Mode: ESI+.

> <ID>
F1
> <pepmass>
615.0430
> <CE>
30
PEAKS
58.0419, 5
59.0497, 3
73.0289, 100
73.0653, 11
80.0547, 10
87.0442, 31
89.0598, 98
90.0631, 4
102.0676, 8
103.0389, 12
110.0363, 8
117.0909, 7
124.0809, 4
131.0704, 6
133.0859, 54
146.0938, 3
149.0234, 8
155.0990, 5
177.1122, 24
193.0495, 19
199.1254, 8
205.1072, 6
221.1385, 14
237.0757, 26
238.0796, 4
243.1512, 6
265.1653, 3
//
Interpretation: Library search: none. Ranked ion formulas (unconfirmed): C16H24O23P+ 0.28. By mass alone: 133.0859 C6H13O3+, 131.0704 C6H11O3+, 117.0909 C6H13O2+, 103.0389 C4H7O3+, 89.0598 C4H9O2+, 87.0442 C4H7O2+, 73.0653 C4H9O+, 73.0289 C3H5O2+. Possible markers: 133.0859 (polyethylene glycol unit), 89.0598 (polyethylene glycol unit). The spectrum may be mixed. Elutes at 10.8 min.

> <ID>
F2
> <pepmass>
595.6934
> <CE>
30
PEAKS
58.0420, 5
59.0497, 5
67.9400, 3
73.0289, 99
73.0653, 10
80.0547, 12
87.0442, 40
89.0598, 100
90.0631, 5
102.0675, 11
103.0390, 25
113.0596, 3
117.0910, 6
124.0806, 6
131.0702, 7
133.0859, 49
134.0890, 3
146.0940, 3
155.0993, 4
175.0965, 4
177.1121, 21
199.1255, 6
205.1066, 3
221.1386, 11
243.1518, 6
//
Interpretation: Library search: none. Formula: undetermined. By mass alone: 133.0859 C6H13O3+, 131.0702 C6H11O3+, 117.0910 C6H13O2+, 103.0390 C4H7O3+, 89.0598 C4H9O2+, 87.0442 C4H7O2+, 73.0653 C4H9O+, 73.0289 C3H5O2+, 59.0497 C3H7O+. Possible markers: 133.0859 (polyethylene glycol unit), 89.0598 (polyethylene glycol unit). The spectrum may be mixed. Elutes at 10.8 min.

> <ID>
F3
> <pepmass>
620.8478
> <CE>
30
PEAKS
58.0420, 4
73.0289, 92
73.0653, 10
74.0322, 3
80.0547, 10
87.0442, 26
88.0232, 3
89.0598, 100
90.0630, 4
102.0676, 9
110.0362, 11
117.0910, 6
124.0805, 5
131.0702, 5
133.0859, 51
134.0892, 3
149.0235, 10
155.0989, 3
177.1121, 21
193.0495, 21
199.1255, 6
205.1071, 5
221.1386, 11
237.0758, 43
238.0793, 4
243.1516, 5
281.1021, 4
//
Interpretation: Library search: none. Formula: undetermined. By mass alone: 133.0859 C6H13O3+, 117.0910 C6H13O2+, 89.0598 C4H9O2+, 87.0442 C4H7O2+, 73.0653 C4H9O+, 73.0289 C3H5O2+. Possible markers: 133.0859 (polyethylene glycol unit), 89.0598 (polyethylene glycol unit). The spectrum may be mixed. Elutes at 10.8 min.

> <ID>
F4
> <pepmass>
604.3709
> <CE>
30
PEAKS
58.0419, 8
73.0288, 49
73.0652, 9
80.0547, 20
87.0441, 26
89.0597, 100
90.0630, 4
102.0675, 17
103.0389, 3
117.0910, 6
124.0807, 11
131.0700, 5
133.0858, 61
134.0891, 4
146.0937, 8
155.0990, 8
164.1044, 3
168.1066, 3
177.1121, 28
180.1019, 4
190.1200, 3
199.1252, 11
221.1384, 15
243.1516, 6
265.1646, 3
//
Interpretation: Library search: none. Formula: undetermined. By mass alone: 133.0858 C6H13O3+, 131.0700 C6H11O3+, 117.0910 C6H13O2+, 89.0597 C4H9O2+, 87.0441 C4H7O2+, 73.0652 C4H9O+, 73.0288 C3H5O2+. Possible markers: 133.0858 (polyethylene glycol unit), 89.0597 (polyethylene glycol unit). The spectrum may be mixed. Elutes at 10.8 min.

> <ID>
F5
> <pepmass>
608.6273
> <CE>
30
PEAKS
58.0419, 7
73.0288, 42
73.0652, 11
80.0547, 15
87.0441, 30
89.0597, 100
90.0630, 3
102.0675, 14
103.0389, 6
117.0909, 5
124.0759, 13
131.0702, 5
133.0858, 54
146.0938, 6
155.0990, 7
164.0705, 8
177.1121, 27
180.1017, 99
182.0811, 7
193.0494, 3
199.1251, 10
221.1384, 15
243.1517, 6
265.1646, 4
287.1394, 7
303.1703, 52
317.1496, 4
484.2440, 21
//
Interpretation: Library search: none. Formula: undetermined. By mass alone: 133.0858 C6H13O3+, 124.0759 C7H10NO+, 117.0909 C6H13O2+, 103.0389 C4H7O3+, 89.0597 C4H9O2+, 87.0441 C4H7O2+, 73.0652 C4H9O+, 73.0288 C3H5O2+. Possible markers: 133.0858 (polyethylene glycol unit), 89.0597 (polyethylene glycol unit). The spectrum may be mixed. Elutes at 10.8 min.

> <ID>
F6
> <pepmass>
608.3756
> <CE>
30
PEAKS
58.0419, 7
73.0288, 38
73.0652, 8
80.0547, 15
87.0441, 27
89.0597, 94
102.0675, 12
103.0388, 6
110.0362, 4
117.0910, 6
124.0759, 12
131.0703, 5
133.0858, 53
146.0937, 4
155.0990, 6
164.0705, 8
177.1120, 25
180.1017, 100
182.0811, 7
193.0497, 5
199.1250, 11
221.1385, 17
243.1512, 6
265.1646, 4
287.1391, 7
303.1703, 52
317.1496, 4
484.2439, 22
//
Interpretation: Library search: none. Formula: undetermined. By mass alone: 133.0858 C6H13O3+, 124.0759 C7H10NO+, 117.0910 C6H13O2+, 103.0388 C4H7O3+, 89.0597 C4H9O2+, 87.0441 C4H7O2+, 73.0652 C4H9O+, 73.0288 C3H5O2+. Possible markers: 133.0858 (polyethylene glycol unit), 89.0597 (polyethylene glycol unit). The spectrum may be mixed. Elutes at 10.8 min.

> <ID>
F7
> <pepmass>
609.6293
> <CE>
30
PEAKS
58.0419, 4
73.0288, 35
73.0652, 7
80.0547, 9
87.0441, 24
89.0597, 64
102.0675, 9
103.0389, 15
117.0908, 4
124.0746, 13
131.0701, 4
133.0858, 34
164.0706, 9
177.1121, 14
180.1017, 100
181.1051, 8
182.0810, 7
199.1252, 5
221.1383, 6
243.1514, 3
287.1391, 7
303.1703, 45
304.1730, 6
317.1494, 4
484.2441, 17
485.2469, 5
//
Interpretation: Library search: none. Formula: undetermined. By mass alone: 133.0858 C6H13O3+, 103.0389 C4H7O3+, 89.0597 C4H9O2+, 87.0441 C4H7O2+, 73.0652 C4H9O+, 73.0288 C3H5O2+. Possible markers: 133.0858 (polyethylene glycol unit), 89.0597 (polyethylene glycol unit). The spectrum may be mixed. Elutes at 10.8 min.

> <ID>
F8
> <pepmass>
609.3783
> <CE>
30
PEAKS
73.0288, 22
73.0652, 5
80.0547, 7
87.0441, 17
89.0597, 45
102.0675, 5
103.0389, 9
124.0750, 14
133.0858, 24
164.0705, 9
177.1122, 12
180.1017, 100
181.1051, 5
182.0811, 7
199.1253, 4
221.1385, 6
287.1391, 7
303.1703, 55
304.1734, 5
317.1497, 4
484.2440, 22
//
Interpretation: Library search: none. Formula: undetermined. By mass alone: 133.0858 C6H13O3+, 103.0389 C4H7O3+, 89.0597 C4H9O2+, 87.0441 C4H7O2+, 73.0288 C3H5O2+. Possible markers: 133.0858 (polyethylene glycol unit), 89.0597 (polyethylene glycol unit). The spectrum may be mixed. Elutes at 10.8 min.

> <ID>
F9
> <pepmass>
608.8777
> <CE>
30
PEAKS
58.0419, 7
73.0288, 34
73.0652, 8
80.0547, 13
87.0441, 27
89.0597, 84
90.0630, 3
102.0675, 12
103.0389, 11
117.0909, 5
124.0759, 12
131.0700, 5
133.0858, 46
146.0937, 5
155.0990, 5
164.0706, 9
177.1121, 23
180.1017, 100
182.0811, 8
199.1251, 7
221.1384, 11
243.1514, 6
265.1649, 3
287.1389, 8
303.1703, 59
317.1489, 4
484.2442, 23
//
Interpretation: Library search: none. Formula: undetermined. By mass alone: 133.0858 C6H13O3+, 131.0700 C6H11O3+, 124.0759 C7H10NO+, 117.0909 C6H13O2+, 103.0389 C4H7O3+, 89.0597 C4H9O2+, 87.0441 C4H7O2+, 73.0652 C4H9O+, 73.0288 C3H5O2+. Possible markers: 133.0858 (polyethylene glycol unit), 89.0597 (polyethylene glycol unit). The spectrum may be mixed. Elutes at 10.8 min.

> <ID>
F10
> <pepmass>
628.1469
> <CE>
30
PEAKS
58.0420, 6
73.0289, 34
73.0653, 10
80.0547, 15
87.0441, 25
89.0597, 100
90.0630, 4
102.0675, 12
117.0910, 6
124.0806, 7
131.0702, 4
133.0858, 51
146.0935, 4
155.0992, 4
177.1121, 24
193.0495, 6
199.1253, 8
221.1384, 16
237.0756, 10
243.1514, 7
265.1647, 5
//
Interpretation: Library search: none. Formula: undetermined. By mass alone: 133.0858 C6H13O3+, 117.0910 C6H13O2+, 89.0597 C4H9O2+, 87.0441 C4H7O2+, 73.0653 C4H9O+, 73.0289 C3H5O2+. Possible markers: 133.0858 (polyethylene glycol unit), 89.0597 (polyethylene glycol unit). The spectrum may be mixed. Elutes at 10.8 min.

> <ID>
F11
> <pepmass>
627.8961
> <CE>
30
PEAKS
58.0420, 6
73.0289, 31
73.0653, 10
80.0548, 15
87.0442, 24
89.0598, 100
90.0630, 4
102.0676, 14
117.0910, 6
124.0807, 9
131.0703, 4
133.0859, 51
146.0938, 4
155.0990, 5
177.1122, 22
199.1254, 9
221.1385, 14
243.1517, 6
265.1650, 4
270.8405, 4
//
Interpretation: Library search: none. Formula: undetermined. By mass alone: 133.0859 C6H13O3+, 117.0910 C6H13O2+, 89.0598 C4H9O2+, 87.0442 C4H7O2+, 73.0653 C4H9O+, 73.0289 C3H5O2+. Possible markers: 133.0859 (polyethylene glycol unit), 89.0598 (polyethylene glycol unit). The spectrum may be mixed. Elutes at 10.8 min.

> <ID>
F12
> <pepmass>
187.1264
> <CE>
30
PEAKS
55.0550, 3
55.9350, 8
83.0858, 22 [C6H11+]
88.0217, 100 [C3H6NS+ loss of C6H13N]
105.0480, 5 [C3H9N2S+ loss of C6H10]
105.9346, 4
123.9453, 5
128.9509, 4
142.0687, 4 [C7H12NS+ loss of C2H7N]
146.9617, 3
153.9568, 3
163.9403, 9
181.9506, 4
187.1265, 42 [precursor]
//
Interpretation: Tentatively 3-cyclohexyl-1,1-dimethylthiourea, CN(C)C(=S)NC1CCCCC1 or a related isomer (C9H18N2S, [M+H]+). Estimated probability 0.52. Elutes at 10.8 min.
Chance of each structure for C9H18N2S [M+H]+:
- 0.47 3-cyclohexyl-1,1-dimethylthiourea, CN(C)C(=S)NC1CCCCC1
- 0.53 not listed

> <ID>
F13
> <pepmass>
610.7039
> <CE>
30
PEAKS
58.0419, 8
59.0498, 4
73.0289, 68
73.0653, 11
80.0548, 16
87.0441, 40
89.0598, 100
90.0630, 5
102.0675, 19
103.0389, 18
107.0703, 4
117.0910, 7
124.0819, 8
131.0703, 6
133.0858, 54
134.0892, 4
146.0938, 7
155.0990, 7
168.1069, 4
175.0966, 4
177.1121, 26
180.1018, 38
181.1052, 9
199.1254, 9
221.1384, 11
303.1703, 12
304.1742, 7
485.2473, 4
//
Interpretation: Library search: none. Formula: undetermined. By mass alone: 133.0858 C6H13O3+, 131.0703 C6H11O3+, 117.0910 C6H13O2+, 103.0389 C4H7O3+, 89.0598 C4H9O2+, 87.0441 C4H7O2+, 73.0653 C4H9O+, 73.0289 C3H5O2+. Possible markers: 133.0858 (polyethylene glycol unit), 89.0598 (polyethylene glycol unit). The spectrum may be mixed. Elutes at 10.8 min.

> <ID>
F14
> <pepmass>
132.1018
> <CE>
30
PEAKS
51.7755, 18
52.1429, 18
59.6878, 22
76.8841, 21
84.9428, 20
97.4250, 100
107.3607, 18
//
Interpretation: Ion formula C6H14NO2+; adduct and structure open. This scan alone may not settle the call. Some main peaks are unassigned, so the spectrum may be mixed. Elutes at 10.8 min.

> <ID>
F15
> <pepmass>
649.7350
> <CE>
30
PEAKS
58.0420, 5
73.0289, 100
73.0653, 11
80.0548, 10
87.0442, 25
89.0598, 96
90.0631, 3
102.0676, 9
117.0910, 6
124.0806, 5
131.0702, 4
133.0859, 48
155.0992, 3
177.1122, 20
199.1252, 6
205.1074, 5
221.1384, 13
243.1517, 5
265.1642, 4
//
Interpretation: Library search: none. Formula: undetermined. By mass alone: 133.0859 C6H13O3+, 117.0910 C6H13O2+, 89.0598 C4H9O2+, 87.0442 C4H7O2+, 73.0653 C4H9O+, 73.0289 C3H5O2+. Possible markers: 133.0859 (polyethylene glycol unit), 89.0598 (polyethylene glycol unit). The spectrum may be mixed. Elutes at 10.8 min.

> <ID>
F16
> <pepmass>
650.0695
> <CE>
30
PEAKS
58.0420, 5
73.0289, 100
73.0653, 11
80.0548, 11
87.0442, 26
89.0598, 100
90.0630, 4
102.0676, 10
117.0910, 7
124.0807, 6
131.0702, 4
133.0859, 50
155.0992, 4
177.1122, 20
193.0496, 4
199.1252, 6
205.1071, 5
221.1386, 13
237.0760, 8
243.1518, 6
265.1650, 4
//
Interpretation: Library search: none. Formula: undetermined. By mass alone: 133.0859 C6H13O3+, 117.0910 C6H13O2+, 89.0598 C4H9O2+, 87.0442 C4H7O2+, 73.0653 C4H9O+, 73.0289 C3H5O2+. Possible markers: 133.0859 (polyethylene glycol unit), 89.0598 (polyethylene glycol unit). The spectrum may be mixed. Elutes at 10.8 min.

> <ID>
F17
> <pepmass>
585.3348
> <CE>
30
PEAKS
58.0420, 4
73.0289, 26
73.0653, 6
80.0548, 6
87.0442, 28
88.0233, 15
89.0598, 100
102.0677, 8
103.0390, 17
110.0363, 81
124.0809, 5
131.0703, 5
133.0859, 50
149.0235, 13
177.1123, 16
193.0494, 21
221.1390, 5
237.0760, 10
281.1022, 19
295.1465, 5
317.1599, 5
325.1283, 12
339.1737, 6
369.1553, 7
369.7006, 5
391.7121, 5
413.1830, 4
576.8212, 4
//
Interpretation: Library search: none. Formula: undetermined. By mass alone: 133.0859 C6H13O3+, 131.0703 C6H11O3+, 103.0390 C4H7O3+, 89.0598 C4H9O2+, 87.0442 C4H7O2+, 73.0653 C4H9O+, 73.0289 C3H5O2+. Possible markers: 133.0859 (polyethylene glycol unit), 89.0598 (polyethylene glycol unit). Elutes at 10.8 min.

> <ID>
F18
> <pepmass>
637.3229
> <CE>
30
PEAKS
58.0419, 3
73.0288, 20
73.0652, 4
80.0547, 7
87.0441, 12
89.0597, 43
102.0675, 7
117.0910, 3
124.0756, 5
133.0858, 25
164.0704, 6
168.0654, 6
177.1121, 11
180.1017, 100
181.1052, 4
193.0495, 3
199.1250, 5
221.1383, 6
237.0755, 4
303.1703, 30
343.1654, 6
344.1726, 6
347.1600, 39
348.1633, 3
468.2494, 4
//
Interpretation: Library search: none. Ranked ion formulas (unconfirmed): C34H45N4O8+ 0.09. By mass alone: 168.0654 C8H10NO3+, 133.0858 C6H13O3+, 89.0597 C4H9O2+, 87.0441 C4H7O2+, 73.0288 C3H5O2+. Possible markers: 133.0858 (polyethylene glycol unit), 89.0597 (polyethylene glycol unit). The spectrum may be mixed. Elutes at 10.8 min.

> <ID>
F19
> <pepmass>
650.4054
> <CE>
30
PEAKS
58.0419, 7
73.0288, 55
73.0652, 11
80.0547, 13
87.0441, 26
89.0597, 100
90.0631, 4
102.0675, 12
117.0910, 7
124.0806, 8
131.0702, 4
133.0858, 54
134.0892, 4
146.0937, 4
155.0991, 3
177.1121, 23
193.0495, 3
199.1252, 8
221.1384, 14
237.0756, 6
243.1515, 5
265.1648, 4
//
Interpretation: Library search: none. Formula: undetermined. By mass alone: 133.0858 C6H13O3+, 117.0910 C6H13O2+, 89.0597 C4H9O2+, 87.0441 C4H7O2+, 73.0652 C4H9O+, 73.0288 C3H5O2+. Possible markers: 133.0858 (polyethylene glycol unit), 89.0597 (polyethylene glycol unit). The spectrum may be mixed. Elutes at 10.9 min.

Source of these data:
MS platform: Thermo Scientific Q Exactive Plus
MassIVE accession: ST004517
